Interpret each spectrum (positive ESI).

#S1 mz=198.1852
* mz 121.0285 intens 100
* mz 105.0338 intens 84
* mz 74.0970 intens 54 C4H12N+
* mz 83.0860 intens 34 C6H11+
* mz 198.1853 intens 24 precursor
* mz 100.0760 intens 24 C5H10NO+ (loss of C7H14)
* mz 69.0705 intens 18 C5H9+
* mz 97.1016 intens 18 C7H13+
* mz 163.1479 intens 17 C12H19+ (loss of H2O + NH3)
* mz 55.0549 intens 16 C4H7+
-> Likely formula C12H23NO ([M+H]+, ion C12H24NO+). Elutes at 5.5 min.
Possible structures for C12H23NO [M+H]+ (probability): Azacyclotridecan-2-one, O=C1CCCCCCCCCCCN1 (0.21); N-Octyl-2-pyrrolidone, CCCCCCCCN1CCCC1=O (0.04); other (0.75)

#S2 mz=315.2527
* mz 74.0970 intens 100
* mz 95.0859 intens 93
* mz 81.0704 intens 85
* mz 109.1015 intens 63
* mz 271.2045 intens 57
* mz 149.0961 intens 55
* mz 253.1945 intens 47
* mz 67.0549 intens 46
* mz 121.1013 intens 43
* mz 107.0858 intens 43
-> Low-mass fragments fit 109.1015 C8H13+, 107.0858 C8H11+, 95.0859 C7H11+, 81.0704 C6H9+. Elutes at 5.5 min.

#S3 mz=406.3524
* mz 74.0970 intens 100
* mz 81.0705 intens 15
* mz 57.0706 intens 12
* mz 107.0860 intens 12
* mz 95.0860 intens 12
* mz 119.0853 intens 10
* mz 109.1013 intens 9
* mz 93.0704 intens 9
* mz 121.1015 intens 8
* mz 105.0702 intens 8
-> Low-mass fragments fit 119.0853 C9H11+, 109.1013 C8H13+, 107.0860 C8H11+, 105.0702 C8H9+, 95.0860 C7H11+, 93.0704 C7H9+. Elutes at 5.5 min.

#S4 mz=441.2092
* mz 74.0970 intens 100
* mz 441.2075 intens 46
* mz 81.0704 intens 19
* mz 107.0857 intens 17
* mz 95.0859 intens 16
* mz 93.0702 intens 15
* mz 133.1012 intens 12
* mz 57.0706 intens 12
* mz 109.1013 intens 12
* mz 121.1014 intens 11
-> Low-mass fragments fit 109.1013 C8H13+, 107.0857 C8H11+, 95.0859 C7H11+, 93.0702 C7H9+, 81.0704 C6H9+. Elutes at 5.5 min.

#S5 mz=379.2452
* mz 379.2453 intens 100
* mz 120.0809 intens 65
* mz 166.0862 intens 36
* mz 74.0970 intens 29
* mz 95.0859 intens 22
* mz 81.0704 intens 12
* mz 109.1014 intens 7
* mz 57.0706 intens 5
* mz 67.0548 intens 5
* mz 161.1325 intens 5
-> Low-mass fragments fit 161.1325 C12H17+, 120.0809 C8H10N+, 109.1014 C8H13+, 95.0859 C7H11+, 81.0704 C6H9+, 74.0970 C4H12N+. Commonly read as 120.0809 (phenylalanine immonium), though other structures fit. Elutes at 5.5 min.

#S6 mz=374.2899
* mz 111.0443 intens 100 C6H7O2+
* mz 74.0970 intens 76 C4H12N+
* mz 81.0339 intens 60 C5H5O+
* mz 81.0704 intens 49 C6H9+
* mz 107.0860 intens 47 C8H11+
* mz 95.0859 intens 42 C7H11+
* mz 121.1012 intens 36
* mz 93.0702 intens 36 C7H9+
* mz 119.0857 intens 35 C9H11+
* mz 69.0342 intens 34 C4H5O+
-> Ion formula probably C20H40NO5+. Elutes at 5.5 min.

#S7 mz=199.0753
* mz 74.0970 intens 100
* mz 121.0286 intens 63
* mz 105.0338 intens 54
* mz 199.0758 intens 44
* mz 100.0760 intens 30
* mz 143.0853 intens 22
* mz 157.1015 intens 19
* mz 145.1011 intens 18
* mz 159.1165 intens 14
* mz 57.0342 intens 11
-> Ion formula probably C13H11O2+. This spectrum alone may not be enough to confirm it. Elutes at 5.5 min.

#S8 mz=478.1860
* mz 132.1019 intens 100 C6H14NO2+
* mz 74.0970 intens 55 C4H12N+
* mz 150.1124 intens 45 C6H16NO3+
* mz 251.0336 intens 26
* mz 70.0657 intens 14 C4H8N+
* mz 88.0761 intens 13 C4H10NO+
* mz 373.1071 intens 13 C23H17O5+
* mz 114.0918 intens 12 C6H12NO+
* mz 95.0858 intens 9 C7H11+
* mz 81.0704 intens 9 C6H9+
-> Likely formula C27H27NO7 ([M+H]+, ion C27H28NO7+). Elutes at 5.5 min.

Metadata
Source given for the study: environmental samples
MS platform: Q Exactive HF
Preparation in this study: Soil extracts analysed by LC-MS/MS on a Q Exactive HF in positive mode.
Setting: forest
Material: forest soil
Method: positive mode LC-MS/MS, Q Exactive HF
Project: Tuebingen Forest Soil Meta-Metabolome
Keywords: Soil, Meta-Metabolome
